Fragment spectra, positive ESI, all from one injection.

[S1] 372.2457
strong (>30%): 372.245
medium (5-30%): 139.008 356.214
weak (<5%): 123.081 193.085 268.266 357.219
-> Ion formula probably C25H30N3+. tR 5.9 min.

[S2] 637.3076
strong (>30%): 525.184 [C25H35O8P2+] 581.241 [C29H43O8P2+ loss of C4H8]
medium (5-30%): 147.119 337.026 393.089 [C15H23O8P2+] 469.122 [C21H27O8P2+] 526.187 582.243 583.253 637.309 [C33H51O8P2+ (precursor)]
-> Ion formula probably C33H51O8P2+. (p = 0.58). tR 8.1 min.
Chance of each structure for C33H50O8P2 [M+H]+: CC(C)(C)c1ccc(OP2(=O)OCC3(CO2)COP(=O)(Oc2ccc(C(C)(C)C)cc2C(C)(C)C)OC3)c(C(C)(C)C)c1 0.47; none of these 0.53

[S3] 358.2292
strong (>30%): 358.229 [C24H28N3+ (precursor)]
medium (5-30%): 342.199 [C23H24N3+ loss of CH4] 343.207
weak (<5%): 105.070 [C8H9+] 123.044 189.044 237.141 [C16H17N2+] 344.210
-> Tentatively CNc1ccc(C(=C2C=CC(=[N+](C)C)C=C2)c2ccc(N(C)C)cc2)cc1 (C24H28N3, [M]+). Class: Benzene and substituted derivatives. (p = 0.58). tR 5.6 min.
Chance of each structure for C24H28N3 [M]+: CNc1ccc(C(=C2C=CC(=[N+](C)C)C=C2)c2ccc(N(C)C)cc2)cc1 0.58; none of these 0.42

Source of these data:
Instrument: maXis
Study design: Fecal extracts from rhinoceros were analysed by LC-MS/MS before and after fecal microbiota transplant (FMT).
Method: maXis C18 UHPLC positive
Run type: blank
Data set: SD Zoo - Rhino FMT - Maxis
